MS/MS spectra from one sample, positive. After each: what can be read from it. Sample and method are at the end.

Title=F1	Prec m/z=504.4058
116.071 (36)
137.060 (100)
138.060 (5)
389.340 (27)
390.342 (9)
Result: Best ion formula, uncertain: C31H54NO4+. Retention time: 9.0 min.
Peaks: 116.071 C5H10NO2+; 137.060 C8H9O2+

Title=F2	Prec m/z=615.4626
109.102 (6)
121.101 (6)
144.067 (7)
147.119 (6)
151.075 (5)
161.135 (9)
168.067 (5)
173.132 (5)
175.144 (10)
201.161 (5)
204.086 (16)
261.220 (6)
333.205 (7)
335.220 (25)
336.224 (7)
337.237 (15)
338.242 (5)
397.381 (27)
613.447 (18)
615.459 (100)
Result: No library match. Formula: undetermined. Fragments with one fitting formula: 173.132 C13H17+, 109.102 C8H13+. Retention time: 9.5 min.

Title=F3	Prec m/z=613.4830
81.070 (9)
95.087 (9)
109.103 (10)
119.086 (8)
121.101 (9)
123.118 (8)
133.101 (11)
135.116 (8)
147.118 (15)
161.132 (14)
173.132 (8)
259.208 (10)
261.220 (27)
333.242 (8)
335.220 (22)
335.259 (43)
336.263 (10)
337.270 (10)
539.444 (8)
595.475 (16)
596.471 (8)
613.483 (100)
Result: Ion C39H65O5+, likely [M+H]+ of C39H64O5; structure open. Retention time: 9.6 min.

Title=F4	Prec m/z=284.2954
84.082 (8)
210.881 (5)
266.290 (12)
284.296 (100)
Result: The ion is C18H38NO+. Retention time: 9.7 min.

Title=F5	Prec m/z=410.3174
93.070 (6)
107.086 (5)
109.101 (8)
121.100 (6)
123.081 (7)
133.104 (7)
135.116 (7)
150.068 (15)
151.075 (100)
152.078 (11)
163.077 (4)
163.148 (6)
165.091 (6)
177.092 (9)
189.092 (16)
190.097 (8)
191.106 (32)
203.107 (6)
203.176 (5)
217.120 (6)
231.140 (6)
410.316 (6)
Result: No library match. Formula: undetermined. Fragments with one fitting formula: 165.091 C10H13O2+, 163.148 C12H19+, 109.101 C8H13+, 93.070 C7H9+. Retention time: 9.8 min.

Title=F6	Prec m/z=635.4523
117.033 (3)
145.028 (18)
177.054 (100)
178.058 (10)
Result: Tentatively COc1cc(C=CC(=O)OCCCCCCCCCCCCCCCCCCCCCCCC(=O)OCC(O)CO)ccc1O or a related isomer (C37H62O8, [M+H]+). Class: Cinnamic acids and derivatives. Retention time: 9.9 min.
Possible structures for C37H62O8 [M+H]+ (probability): COc1cc(C=CC(=O)OCCCCCCCCCCCCCCCCCCCCCCCC(=O)OCC(O)CO)ccc1O 0.24; COc1cc(C=CC(=O)OCC(O)COC(=O)CCCCCCCCCCCCCCCCCCCCCCCO)ccc1O (in silico) 0.03; not listed 0.73
Peaks: 145.028 C9H5O2+; 177.054 C10H9O3+

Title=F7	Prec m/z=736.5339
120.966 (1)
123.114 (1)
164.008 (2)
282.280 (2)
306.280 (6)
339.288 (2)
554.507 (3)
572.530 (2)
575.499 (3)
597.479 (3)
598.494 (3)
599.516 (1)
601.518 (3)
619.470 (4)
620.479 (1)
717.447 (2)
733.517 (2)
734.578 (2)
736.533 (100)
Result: A weak lead: HexCer 34:2;O3, C40H75NO9, [M+Na]+. Another ion of the same compound would help confirm this. Retention time: 9.9 min.
Peaks: 164.008 C6H5NaO4+•; 282.280 C18H36NO+; 306.280 C20H36NO+; 339.288 C19H40NaO3+; 554.507 C38H66O2+•; 736.533 C40H75NNaO9+ precursor

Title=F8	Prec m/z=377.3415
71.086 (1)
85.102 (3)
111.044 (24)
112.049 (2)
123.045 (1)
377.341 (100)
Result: Likely 5-Nonadecylresorcinol, CCCCCCCCCCCCCCCCCCCc1cc(O)cc(O)c1 or a close isomer (C25H44O2, [M+H]+). Class: Phenols. Retention time: 10.1 min.
Possible structures for C25H44O2 [M+H]+ (probability): 5-Nonadecylresorcinol, CCCCCCCCCCCCCCCCCCCc1cc(O)cc(O)c1 0.75; not listed 0.25
Peaks: 71.086 C5H11+; 85.102 C6H13+; 111.044 C6H7O2+; 123.045 C7H7O2+; 377.341 C25H45O2+ precursor

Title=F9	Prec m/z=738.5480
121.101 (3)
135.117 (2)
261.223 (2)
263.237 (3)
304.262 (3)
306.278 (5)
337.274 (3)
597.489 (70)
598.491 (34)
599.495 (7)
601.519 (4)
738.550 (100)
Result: Probably HexCer 34:1;O3, C40H77NO9, as [M+Na]+. Another ion of the same compound would help confirm this. Retention time: 10.1 min.
Peaks: 121.101 C9H13+; 304.262 C18H35NNaO+; 306.278 C18H37NNaO+; 337.274 C21H37O3+; 597.489 C39H65O4+ (CH12NNaO5 lost); 738.550 C40H77NNaO9+ precursor

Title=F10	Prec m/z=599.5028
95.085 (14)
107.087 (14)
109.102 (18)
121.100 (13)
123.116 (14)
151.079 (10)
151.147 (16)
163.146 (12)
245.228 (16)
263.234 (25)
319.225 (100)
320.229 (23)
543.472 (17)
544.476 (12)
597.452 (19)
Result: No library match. Formula: undetermined. Fragments with one fitting formula: 109.102 C8H13+, 95.085 C7H11+. Retention time: 10.3 min.

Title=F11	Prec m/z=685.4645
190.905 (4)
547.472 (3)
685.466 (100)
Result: The ion is C39H66NaO8+. Another ion of the same compound would help confirm this. Retention time: 10.4 min.

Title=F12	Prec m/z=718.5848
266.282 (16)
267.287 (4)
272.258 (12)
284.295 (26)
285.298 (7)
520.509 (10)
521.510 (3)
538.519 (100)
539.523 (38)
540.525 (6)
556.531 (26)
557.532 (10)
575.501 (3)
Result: Probably HexCer 34:0;O3, C40H79NO9, as [M+H]+. Retention time: 10.5 min.
Peaks: 272.258 C16H34NO2+; 284.295 C18H38NO+; 520.509 C34H66NO2+ (C6H14O7 lost); 538.519 C34H68NO3+ (C6H12O6 lost); 556.531 C34H70NO4+ (C6H10O5 lost)

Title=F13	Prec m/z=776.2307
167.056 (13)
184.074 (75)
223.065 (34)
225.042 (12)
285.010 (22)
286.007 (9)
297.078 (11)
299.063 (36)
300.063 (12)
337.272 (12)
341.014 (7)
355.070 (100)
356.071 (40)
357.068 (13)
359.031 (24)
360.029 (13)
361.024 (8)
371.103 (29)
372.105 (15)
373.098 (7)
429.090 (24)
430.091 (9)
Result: Likely siloxane background ion. Retention time: 10.5 min.

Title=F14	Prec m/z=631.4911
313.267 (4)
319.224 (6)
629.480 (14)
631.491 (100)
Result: Best ion formula, uncertain: C39H67O6+. A better scan would help confirm this. Retention time: 10.7 min.

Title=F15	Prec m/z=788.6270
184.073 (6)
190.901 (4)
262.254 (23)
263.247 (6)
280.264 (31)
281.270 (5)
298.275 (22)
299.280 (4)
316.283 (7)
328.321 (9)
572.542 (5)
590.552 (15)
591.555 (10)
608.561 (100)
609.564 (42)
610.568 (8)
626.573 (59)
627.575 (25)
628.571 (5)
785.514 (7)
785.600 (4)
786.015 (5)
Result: A weak lead: HexCer 38:1;O4, C44H85NO10, [M+H]+. Retention time: 10.7 min.
Peaks: 280.264 C18H34NO+; 328.321 C20H42NO2+; 590.552 C38H72NO3+ (C6H14O7 lost); 608.561 C38H74NO4+ (C6H12O6 lost); 626.573 C38H76NO5+ (C6H10O5 lost)

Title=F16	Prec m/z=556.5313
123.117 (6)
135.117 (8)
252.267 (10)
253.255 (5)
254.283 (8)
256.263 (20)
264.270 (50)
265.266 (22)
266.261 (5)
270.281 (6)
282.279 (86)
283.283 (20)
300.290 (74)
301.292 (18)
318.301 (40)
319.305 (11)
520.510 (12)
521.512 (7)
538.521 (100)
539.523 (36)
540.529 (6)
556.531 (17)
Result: Probably Cer 34:0;O3, C34H69NO4, as [M+H]+. Retention time: 10.9 min.
Peaks: 123.117 C9H15+; 135.117 C10H15+; 256.263 C16H34NO+; 282.279 C18H36NO+; 300.290 C18H38NO2+; 318.301 C18H40NO3+; 520.510 C34H66NO2+ (2 H2O lost); 538.521 C34H68NO3+ (H2O lost); 556.531 C34H70NO4+ precursor

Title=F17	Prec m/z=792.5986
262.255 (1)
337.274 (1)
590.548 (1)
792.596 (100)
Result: The ion is C44H83NNaO9+. Class: Sphingolipids. Another ion of the same compound would help confirm this. Retention time: 11.0 min.
Peaks: 337.274 C21H37O3+; 590.548 C36H73NNaO3+; 792.596 C44H83NNaO9+ precursor

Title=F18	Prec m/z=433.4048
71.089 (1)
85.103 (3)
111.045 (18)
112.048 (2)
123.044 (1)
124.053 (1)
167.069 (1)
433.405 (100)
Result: Best ion formula, uncertain: C29H53O2+. A better scan would help confirm this. Retention time: 11.0 min.
Peaks: 111.045 C6H7O2+; 123.044 C7H7O2+; 433.405 C29H53O2+ precursor

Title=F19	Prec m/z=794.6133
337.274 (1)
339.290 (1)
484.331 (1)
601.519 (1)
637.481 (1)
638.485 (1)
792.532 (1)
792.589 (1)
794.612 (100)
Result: The ion is C44H85NNaO9+. Another ion of the same compound would help confirm this. Retention time: 11.2 min.

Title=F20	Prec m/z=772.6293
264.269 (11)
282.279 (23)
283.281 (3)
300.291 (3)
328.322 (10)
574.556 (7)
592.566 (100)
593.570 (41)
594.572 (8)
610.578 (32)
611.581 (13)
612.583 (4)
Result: Ion C44H86NO9+, likely [M+H]+ of C44H85NO9; structure open. Class: Sphingolipids. Retention time: 11.2 min.
Peaks: 264.269 C18H34N+; 282.279 C18H36NO+; 328.322 C20H42NO2+; 574.556 C38H72NO2+ (C6H14O7 lost); 592.566 C38H74NO3+ (C6H12O6 lost); 610.578 C38H76NO4+ (C6H10O5 lost)

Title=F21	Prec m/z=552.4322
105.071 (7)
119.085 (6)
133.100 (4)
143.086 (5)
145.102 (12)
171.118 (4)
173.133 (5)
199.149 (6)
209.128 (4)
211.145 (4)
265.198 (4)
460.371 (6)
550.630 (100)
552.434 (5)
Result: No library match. Formula: undetermined. Fragments with one fitting formula: 173.133 C13H17+, 143.086 C11H11+, 119.085 C9H11+. Retention time: 11.2 min.

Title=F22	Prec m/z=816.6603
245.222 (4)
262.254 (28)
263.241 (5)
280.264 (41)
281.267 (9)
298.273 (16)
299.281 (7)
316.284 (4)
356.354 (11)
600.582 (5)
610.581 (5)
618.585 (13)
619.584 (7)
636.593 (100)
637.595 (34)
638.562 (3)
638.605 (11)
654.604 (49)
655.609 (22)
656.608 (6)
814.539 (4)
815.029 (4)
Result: A weak lead: HexCer 40:1;O4, C46H89NO10, [M+H]+. Retention time: 11.3 min.
Peaks: 262.254 C18H32N+; 280.264 C18H34NO+; 636.593 C40H78NO4+ (C6H12O6 lost); 654.604 C40H80NO5+ (C6H10O5 lost)

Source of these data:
Source given for the study: food metagenome
Acquired on: maXis
Material: Grain_mixtures_zoo_foods_other_plant
Extract: ethanol
Method: C18 RP-UHPLC, positive mode LC-MS/MS, Bruker maXis Impact
Food description: Dairy Cattle Feed (Modesto Milling Co)
Data set: GFOP - Food - Plate22 grain complex
Tags: Global FoodOmics, GFOP, grain, complex, metabolome, microbiome
